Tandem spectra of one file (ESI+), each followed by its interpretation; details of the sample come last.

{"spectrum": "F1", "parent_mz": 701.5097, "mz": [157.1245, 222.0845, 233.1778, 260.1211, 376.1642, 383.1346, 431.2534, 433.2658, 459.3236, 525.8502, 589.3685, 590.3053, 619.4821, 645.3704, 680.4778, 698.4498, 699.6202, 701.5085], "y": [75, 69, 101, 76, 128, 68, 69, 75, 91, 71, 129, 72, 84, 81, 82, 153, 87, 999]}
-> Tentative composition C44H70NaO5+. This ion alone may not settle the call. Elutes at 8.7 min.

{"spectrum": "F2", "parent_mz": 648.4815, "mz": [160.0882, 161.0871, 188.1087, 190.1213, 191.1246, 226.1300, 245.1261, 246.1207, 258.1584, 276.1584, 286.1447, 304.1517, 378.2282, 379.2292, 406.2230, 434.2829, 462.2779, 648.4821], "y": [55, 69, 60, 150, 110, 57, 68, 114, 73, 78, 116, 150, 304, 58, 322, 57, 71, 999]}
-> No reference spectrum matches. Formula: undetermined. Elutes at 8.7 min.

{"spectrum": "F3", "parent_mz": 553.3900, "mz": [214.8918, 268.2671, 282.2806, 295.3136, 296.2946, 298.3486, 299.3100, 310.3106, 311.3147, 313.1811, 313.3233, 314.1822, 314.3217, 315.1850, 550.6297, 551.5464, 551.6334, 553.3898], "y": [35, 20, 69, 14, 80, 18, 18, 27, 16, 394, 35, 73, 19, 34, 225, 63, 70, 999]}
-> Tentative composition C30H58NaO5S+. This scan alone may not settle the call. Elutes at 8.7 min.

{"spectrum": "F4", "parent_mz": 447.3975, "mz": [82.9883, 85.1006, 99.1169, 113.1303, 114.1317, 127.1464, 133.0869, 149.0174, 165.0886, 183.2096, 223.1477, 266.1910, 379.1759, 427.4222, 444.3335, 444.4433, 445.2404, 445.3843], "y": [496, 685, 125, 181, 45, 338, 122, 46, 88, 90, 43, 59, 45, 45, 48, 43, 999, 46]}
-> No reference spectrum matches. Formula: undetermined. By mass alone: 99.1169 C7H15+, 85.1006 C6H13+. Elutes at 9.2 min.

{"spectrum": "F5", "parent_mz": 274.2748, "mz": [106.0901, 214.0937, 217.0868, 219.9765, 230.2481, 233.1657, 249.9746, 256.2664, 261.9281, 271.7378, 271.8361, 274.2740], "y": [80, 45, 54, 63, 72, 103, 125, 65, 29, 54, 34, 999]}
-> Tentative composition C16H36NO2+. Elutes at 9.3 min.

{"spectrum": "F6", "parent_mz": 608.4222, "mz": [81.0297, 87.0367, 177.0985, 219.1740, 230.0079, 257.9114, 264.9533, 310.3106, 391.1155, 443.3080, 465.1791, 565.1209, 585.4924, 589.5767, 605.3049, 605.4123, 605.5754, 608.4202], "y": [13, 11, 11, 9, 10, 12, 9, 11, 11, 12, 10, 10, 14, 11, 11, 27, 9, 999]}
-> Tentative composition C36H60NNaO3P+. This ion alone may not settle the call. Elutes at 9.3 min.

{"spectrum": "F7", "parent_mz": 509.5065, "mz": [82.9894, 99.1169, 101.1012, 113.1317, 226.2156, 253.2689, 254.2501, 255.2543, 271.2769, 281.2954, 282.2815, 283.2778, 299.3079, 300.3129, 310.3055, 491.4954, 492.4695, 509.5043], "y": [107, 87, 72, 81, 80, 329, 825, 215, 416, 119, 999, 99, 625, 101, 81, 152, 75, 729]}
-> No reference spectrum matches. Formula: undetermined. Losses from the precursor: H2O to 491.4954. By mass alone: 113.1317 C8H17+, 99.1169 C7H15+. Elutes at 9.4 min.

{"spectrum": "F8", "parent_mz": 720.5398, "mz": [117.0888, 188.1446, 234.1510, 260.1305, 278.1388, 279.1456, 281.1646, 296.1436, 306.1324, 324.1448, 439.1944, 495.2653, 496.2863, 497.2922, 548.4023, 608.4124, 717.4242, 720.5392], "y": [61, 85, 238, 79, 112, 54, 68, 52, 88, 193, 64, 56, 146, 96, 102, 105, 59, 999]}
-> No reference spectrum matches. Formula: undetermined. Elutes at 9.4 min.

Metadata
Instrument: maXis
Run details: run type: blank
Study: AMG 500 09202016
